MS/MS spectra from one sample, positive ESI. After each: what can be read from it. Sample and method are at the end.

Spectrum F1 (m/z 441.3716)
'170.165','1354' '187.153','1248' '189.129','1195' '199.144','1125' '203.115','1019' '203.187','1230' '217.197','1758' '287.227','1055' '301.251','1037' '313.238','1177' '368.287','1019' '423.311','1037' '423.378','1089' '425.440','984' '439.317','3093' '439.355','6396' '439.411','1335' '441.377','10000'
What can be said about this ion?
Best ion formula, uncertain: C30H49O2+. tR 8.2 min.

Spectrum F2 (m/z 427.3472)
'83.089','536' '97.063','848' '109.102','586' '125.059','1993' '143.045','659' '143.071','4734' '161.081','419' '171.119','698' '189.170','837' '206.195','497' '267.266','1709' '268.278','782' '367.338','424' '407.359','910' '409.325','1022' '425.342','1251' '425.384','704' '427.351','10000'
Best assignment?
Low-mass fragments fit 109.102 C8H13+. tR 8.2 min.

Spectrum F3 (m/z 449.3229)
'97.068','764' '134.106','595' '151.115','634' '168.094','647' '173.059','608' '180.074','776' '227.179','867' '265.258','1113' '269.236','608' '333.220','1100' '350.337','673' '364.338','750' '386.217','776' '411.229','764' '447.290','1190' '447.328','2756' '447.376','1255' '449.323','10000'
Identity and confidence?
The ion is C25H46NaO5+. This ion alone may not settle the call. tR 8.2 min.

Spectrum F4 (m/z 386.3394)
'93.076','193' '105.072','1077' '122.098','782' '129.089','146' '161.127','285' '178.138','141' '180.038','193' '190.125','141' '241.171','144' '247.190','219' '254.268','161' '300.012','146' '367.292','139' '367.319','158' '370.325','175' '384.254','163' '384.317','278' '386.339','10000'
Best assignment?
Best ion formula, uncertain: C26H44NO+. tR 8.3 min.

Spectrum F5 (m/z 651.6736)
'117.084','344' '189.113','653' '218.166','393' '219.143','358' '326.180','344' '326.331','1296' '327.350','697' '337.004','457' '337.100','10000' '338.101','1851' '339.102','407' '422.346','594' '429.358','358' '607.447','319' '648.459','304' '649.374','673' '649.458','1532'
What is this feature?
Best ion formula, uncertain: C42H87N2O2+. This ion alone may not settle the call. tR 8.2 min.

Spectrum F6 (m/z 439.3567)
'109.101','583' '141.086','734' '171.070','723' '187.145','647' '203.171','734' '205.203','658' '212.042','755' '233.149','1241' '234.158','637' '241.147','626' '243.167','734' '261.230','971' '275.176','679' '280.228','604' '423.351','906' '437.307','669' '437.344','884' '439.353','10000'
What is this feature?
Best ion formula, uncertain: C30H47O2+. A better scan would help confirm this. tR 8.3 min.

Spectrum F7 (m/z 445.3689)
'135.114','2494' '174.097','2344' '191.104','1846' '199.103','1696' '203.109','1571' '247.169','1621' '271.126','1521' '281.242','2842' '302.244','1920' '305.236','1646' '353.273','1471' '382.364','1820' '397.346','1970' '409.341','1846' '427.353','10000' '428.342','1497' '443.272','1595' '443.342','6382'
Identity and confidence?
Best ion formula, uncertain: C29H49O3+. A better scan would help confirm this. Much of the strong signal is not assigned to this ion. tR 8.3 min.

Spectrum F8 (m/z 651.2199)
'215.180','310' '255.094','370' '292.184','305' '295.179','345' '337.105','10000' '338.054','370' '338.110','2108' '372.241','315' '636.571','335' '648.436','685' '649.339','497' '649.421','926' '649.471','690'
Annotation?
Best ion formula, uncertain: C36H36NaO10+. A better scan would help confirm this. tR 8.3 min.

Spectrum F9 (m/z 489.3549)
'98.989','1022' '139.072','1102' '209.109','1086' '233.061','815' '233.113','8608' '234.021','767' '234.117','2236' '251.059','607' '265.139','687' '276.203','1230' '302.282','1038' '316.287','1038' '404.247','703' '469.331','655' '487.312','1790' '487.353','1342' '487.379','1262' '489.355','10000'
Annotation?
Likely formula C28H50O5 ([M+Na]+, ion C28H50NaO5+). A better scan would help confirm this. tR 8.4 min.
Peak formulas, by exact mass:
- m/z 139.072 C6H12NaO2+
- m/z 233.113 C12H18NaO3+
- m/z 265.139 C13H22NaO4+
- m/z 489.355 precursor

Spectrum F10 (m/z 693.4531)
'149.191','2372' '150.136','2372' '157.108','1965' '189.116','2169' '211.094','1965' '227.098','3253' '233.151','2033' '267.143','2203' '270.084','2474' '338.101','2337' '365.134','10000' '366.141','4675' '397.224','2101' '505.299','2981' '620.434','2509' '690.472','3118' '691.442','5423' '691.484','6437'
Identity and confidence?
The ion is C37H66NaO10+. This ion alone may not settle the call. tR 8.2 min.

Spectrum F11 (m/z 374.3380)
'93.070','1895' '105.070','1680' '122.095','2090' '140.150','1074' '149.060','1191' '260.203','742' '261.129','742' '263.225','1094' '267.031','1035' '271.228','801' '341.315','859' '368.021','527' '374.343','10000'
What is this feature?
Likely formula C25H43NO ([M+H]+, ion C25H44NO+). A better scan would help confirm this. tR 8.4 min.
Possible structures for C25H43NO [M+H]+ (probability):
- CCCCCCCCCCCCCCCCC(=O)NCCc1ccccc1 (in silico), p=0.10
- not listed, p=0.90
Peak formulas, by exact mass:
- m/z 93.070 C7H9+
- m/z 105.070 C8H9+
- m/z 122.095 C8H12N+
- m/z 260.203 C17H26NO+ (C8H18 lost)
- m/z 374.343 precursor

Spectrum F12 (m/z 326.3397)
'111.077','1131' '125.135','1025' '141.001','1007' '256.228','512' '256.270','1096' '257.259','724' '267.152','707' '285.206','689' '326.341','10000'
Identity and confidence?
Best ion formula, uncertain: C21H44NO+. A better scan would help confirm this. tR 8.3 min.

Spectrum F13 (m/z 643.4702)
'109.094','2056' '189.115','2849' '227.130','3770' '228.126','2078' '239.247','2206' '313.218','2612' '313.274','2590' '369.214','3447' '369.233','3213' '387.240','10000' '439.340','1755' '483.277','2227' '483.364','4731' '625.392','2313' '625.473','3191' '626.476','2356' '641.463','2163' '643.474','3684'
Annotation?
Best ion formula, uncertain: C36H67O9+. A better scan would help confirm this. tR 8.3 min.

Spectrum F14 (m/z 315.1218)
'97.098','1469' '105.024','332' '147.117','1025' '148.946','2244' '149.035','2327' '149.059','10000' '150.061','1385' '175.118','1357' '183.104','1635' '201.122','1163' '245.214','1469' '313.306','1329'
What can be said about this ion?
Best ion formula, uncertain: C18H19O5+. A better scan would help confirm this. tR 8.3 min.

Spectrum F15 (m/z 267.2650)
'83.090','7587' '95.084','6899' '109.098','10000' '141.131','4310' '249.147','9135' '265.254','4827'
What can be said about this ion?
Best ion formula, uncertain: C18H35O+. A better scan would help confirm this. tR 8.2 min.

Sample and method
Source: Homo sapiens
MS platform: maXis
Study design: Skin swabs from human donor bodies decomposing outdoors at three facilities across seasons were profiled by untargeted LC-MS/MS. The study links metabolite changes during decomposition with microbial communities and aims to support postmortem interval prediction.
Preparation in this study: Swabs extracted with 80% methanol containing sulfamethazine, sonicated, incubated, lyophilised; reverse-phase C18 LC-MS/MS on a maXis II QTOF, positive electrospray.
Extract: 80% methanol
Material: skin swab
Treatment: decomposition of donor body outdoors
Clinical group: deceased
Method: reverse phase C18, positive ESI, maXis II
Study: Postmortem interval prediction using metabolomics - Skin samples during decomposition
